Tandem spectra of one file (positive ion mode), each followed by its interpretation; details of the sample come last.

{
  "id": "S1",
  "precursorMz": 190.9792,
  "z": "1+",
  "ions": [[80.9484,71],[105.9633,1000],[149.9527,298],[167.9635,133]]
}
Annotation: Reads as inorganic or metal-containing ion. Retention 0.6 min.

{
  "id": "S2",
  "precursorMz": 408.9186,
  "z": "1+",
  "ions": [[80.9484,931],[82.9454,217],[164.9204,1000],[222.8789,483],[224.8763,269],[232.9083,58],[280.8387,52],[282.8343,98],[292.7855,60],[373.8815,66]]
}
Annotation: Reads as inorganic or metal-containing ion. Retention 0.6 min.

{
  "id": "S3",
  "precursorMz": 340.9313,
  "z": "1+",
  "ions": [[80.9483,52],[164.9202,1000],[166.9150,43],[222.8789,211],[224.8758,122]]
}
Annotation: Reads as inorganic or metal-containing ion. Retention 0.6 min.

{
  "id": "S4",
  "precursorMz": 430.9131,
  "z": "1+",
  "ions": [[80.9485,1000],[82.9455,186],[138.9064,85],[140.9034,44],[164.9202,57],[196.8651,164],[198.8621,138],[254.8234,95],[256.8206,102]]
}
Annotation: Reads as inorganic or metal-containing ion. Retention 0.6 min.

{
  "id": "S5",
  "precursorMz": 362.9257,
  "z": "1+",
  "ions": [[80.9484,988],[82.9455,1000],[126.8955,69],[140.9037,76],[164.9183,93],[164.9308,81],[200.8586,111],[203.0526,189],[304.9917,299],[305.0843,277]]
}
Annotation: Reads as inorganic or metal-containing ion. Retention 0.6 min.

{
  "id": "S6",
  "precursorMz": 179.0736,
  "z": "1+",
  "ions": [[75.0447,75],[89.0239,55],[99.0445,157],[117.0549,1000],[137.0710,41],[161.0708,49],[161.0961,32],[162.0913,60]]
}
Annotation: Formula candidates: C7H15O3S+ (score 0.67, explains 46%). If right, neutral C7H14O3S, [M+H]+. Under C7H15O3S+: assigned ions: 117.0549 C5H9O3+, 99.0445 C5H7O2+, 89.0239 C3H5O3+, 75.0447 C3H7O2+. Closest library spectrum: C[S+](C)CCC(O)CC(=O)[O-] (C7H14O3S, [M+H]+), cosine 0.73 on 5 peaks; too weak to name it. Retention 0.6 min.

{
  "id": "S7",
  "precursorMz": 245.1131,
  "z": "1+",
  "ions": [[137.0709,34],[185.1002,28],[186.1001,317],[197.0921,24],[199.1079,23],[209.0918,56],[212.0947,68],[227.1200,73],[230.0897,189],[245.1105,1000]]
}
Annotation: Mass differences fit 2 H2O to 209.0918. Small ions: 137.0709 C7H9N2O+. Retention 0.6 min.

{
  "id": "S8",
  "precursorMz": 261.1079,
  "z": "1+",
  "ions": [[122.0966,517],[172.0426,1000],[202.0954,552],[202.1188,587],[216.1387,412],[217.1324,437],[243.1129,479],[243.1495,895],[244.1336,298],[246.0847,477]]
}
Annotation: Ion formula probably C10H17N2O6+. This spectrum alone may not be enough to confirm it. Retention 0.6 min.

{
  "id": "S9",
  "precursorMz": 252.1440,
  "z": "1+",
  "ions": [[104.1074,1000,"C5H14NO+"],[111.0444,180,"C6H7O2+"],[124.0759,527,"C7H10NO+"],[132.1019,174,"C6H14NO2+"],[136.0618,253],[176.1068,194],[177.1150,219],[192.1377,162],[234.1104,396],[234.1474,404]]
}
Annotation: Likely formula C10H22NO6 ([M]+, ion C10H22NO6+). This scan alone may not settle the call. Retention 0.6 min.
Possible structures for C10H22NO6 [M]+ (probability): C[N+](C)(C)CCOC(=O)C(O)C(O)C(O)CO (in silico) 0.14 | something else 0.86

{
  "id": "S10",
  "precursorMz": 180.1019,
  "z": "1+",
  "ions": [[118.0581,13],[120.0809,24,"C8H10N+"],[121.0887,73],[134.0964,53,"C9H12N+"],[138.0913,24,"C8H12NO+"],[148.0755,14,"C9H10NO+"],[152.0705,19,"C8H10NO2+"],[162.0912,250,"C10H12NO+"],[162.1276,100],[180.1016,1000,"precursor"]]
}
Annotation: Likely formula C10H13NO2 ([M+H]+, ion C10H14NO2+). Retention 0.6 min.

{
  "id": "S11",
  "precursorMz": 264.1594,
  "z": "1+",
  "ions": [[190.1224,8,"C12H16NO+"],[196.0967,27,"C10H14NO3+"],[204.1377,10],[206.1180,7,"C12H16NO2+"],[218.1175,8,"C13H16NO2+"],[218.1537,7,"C14H20NO+"],[246.1133,16],[246.1503,27,"C15H20NO2+"],[247.1087,7],[264.1599,1000,"precursor"]]
}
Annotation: Ion formula probably C15H22NO3+. This ion alone may not settle the call. Retention 0.6 min.

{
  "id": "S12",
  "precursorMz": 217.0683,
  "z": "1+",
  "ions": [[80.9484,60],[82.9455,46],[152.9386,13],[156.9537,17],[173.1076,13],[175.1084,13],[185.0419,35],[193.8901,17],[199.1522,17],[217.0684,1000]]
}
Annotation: Mass differences fit CH4O to 185.0419. Retention 0.7 min.

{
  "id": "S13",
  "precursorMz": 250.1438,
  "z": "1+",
  "ions": [[124.0757,13,"C7H10NO+"],[176.1064,15,"C11H14NO+"],[190.1224,25,"C12H16NO+"],[192.1017,19,"C11H14NO2+"],[204.1382,22,"C13H18NO+"],[214.1231,11,"C14H16NO+"],[232.0957,16],[232.1322,51],[232.1671,16],[250.1443,1000,"precursor"]]
}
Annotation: Ion formula probably C14H20NO3+. Retention 0.7 min.

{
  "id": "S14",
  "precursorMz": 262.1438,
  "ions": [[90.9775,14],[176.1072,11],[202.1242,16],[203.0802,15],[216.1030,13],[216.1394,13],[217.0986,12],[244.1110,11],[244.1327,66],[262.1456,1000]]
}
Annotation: Composition C15H20NO3+; not identified further. Retention 0.7 min.

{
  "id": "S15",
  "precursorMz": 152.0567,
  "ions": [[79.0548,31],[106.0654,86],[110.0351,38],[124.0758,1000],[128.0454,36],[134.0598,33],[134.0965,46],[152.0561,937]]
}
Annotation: Composition C5H6N5O+; not identified further. Retention 0.7 min.

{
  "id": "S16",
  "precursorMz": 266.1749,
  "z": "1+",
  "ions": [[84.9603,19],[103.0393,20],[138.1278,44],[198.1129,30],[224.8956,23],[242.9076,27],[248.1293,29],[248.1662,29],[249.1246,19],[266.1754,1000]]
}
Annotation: Likely formula C15H23NO3 ([M+H]+, ion C15H24NO3+). Retention 0.7 min.

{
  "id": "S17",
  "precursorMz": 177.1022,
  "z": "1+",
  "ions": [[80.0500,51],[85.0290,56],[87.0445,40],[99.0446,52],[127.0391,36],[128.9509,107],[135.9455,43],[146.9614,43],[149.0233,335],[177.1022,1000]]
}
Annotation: Ion formula probably C10H13N2O+. Retention 0.9 min.

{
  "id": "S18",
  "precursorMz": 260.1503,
  "ions": [[84.0814,202,"C5H10N+"],[86.0970,96,"C5H12N+"],[129.1024,40],[130.0500,79],[138.0789,30],[147.0763,133],[147.1134,31],[201.1135,1000,"C11H13N4+"],[229.0650,31],[260.1505,656,"precursor"]]
}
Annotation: Ion formula probably C13H18N5O+. This spectrum alone may not be enough to confirm it. Retention 0.9 min.
Possible structures for C13H17N5O [M+H]+ (probability): 1,N6-Hydroxy-epoxyoctenal-adenine, CCCCCC(O)c1cnc2c3[nH]cnc3ncn12 0.50 | something else 0.50

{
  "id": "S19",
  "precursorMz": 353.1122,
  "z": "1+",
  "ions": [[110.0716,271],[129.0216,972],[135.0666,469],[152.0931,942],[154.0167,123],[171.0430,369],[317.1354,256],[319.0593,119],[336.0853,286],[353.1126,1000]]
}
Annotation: Mass differences fit HCl to 317.1354. Small ions: 152.0931 C6H10N5+, 135.0666 C6H7N4+, 110.0716 C5H8N3+. Retention 0.9 min.

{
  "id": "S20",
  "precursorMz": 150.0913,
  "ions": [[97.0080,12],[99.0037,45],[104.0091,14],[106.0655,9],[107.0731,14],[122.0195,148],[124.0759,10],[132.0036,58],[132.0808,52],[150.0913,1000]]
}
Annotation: Ion formula probably C9H12NO+. Retention 0.9 min.

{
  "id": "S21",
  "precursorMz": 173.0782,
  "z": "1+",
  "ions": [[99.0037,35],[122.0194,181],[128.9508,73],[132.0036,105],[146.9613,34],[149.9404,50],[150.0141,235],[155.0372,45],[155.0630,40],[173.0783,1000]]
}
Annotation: No annotation. Retention 1.0 min.

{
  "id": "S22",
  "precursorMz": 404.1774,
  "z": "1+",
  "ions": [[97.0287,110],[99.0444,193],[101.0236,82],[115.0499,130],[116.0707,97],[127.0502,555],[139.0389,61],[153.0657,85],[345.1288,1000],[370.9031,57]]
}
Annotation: Small ions: 139.0389 C7H7O3+, 127.0502 C5H7N2O2+, 116.0707 C5H10NO2+, 101.0236 C4H5O3+, 99.0444 C5H7O2+, 97.0287 C5H5O2+. Retention 1.0 min.

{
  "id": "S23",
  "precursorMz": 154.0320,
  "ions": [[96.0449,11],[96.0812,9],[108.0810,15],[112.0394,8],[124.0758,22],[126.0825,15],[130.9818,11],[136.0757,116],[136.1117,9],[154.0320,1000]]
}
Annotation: Small ions: 96.0449 C5H6NO+. Retention 1.0 min.

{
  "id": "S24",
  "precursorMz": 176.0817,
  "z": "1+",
  "ions": [[97.0080,39],[106.9923,83],[112.0759,18],[125.0027,108],[134.0713,238,"C7H8N3+"],[148.0757,31],[158.0026,36],[158.0712,61,"C9H8N3+"],[158.0962,21],[176.0819,1000,"precursor"]]
}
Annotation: Likely formula C9H9N3O ([M+H]+, ion C9H10N3O+). Retention 1.0 min.

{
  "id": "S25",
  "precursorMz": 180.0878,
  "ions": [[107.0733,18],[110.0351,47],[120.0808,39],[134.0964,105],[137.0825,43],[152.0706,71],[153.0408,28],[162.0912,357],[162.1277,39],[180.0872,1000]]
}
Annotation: Likely formula C7H9N5O ([M+H]+, ion C7H10N5O+). Retention 1.1 min.

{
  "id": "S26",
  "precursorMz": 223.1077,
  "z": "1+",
  "ions": [[101.0601,173,"C5H9O2+"],[110.0716,317],[123.0806,389],[149.0233,560,"C8H5O3+"],[161.1072,484,"C10H13N2+"],[163.0864,223,"C9H11N2O+"],[178.1342,229],[205.0970,366,"C11H13N2O2+"],[205.1352,115],[223.1076,1000,"precursor"]]
}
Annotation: Likely formula C11H14N2O3 ([M+H]+, ion C11H15N2O3+). Retention 1.1 min.

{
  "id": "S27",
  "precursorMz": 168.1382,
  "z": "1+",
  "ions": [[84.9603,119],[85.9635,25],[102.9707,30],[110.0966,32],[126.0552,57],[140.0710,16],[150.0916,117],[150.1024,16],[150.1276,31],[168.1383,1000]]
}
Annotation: Likely formula C10H17NO ([M+H]+, ion C10H18NO+). Retention 1.2 min.

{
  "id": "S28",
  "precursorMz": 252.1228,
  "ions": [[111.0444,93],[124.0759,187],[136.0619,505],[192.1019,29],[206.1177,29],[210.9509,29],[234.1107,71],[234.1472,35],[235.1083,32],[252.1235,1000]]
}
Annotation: Composition C13H18NO4+; not identified further. Retention 1.3 min.

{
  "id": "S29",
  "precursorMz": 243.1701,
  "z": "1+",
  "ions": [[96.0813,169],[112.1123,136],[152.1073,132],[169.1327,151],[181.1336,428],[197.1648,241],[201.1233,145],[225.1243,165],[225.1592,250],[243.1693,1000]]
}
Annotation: Mass differences fit H2O to 225.1592, C3H6 to 201.1233, CH2O2 to 197.1648, C3H9NO2 to 152.1073. Small ions: 152.1073 C9H14NO+, 112.1123 C7H14N+, 96.0813 C6H10N+. Retention 1.3 min.

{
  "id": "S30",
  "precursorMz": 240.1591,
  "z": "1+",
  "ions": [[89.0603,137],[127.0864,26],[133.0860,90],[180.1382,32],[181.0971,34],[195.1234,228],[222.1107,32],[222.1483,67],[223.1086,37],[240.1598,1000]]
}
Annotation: Ion formula probably C13H22NO3+. This scan alone may not settle the call. Retention 1.4 min.

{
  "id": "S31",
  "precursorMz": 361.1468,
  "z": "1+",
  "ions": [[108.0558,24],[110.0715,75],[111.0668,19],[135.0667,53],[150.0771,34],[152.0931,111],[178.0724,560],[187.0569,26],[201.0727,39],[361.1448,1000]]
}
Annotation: Small ions: 152.0931 C6H10N5+, 135.0667 C6H7N4+, 110.0715 C5H8N3+. Retention 1.4 min.

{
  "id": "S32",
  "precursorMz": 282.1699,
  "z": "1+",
  "ions": [[178.0864,24,"C10H12NO2+"],[180.1387,20,"C11H18NO+"],[214.1078,30,"C10H16NO4+"],[236.1276,42,"C13H18NO3+"],[237.1239,17],[246.1316,20],[264.1392,23],[264.1647,36],[265.1180,36],[282.1706,1000,"precursor"]]
}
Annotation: Likely formula C15H23NO4 ([M+H]+, ion C15H24NO4+). Retention 1.5 min.
Possible structures for C15H23NO4 [M+H]+ (probability): ethyl 4-[bis(2-hydroxypropyl)amino]benzoate, CCOC(=O)c1ccc(N(CC(C)O)CC(C)O)cc1 0.46 | something else 0.54

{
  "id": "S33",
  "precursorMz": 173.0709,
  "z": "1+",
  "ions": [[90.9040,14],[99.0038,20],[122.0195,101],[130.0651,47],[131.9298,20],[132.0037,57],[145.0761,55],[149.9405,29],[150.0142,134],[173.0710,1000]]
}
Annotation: Ion formula probably C10H9N2O+. This spectrum alone may not be enough to confirm it. Retention 1.5 min.

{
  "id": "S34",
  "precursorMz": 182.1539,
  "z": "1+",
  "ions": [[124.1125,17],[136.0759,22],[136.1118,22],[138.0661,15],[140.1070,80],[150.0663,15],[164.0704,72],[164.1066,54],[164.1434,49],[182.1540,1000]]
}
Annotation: Ion formula probably C11H20NO+. Retention 1.5 min.

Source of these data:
Source given for the study: environmental samples
Mass spectrometer: Q Exactive
Treatment: xenobiotic mix spike
Time: 20 h
Material: seawater extracted on PPL resin
Dose: 10 ng
Storage ph: 7
Setting: coastal seawater pier
Data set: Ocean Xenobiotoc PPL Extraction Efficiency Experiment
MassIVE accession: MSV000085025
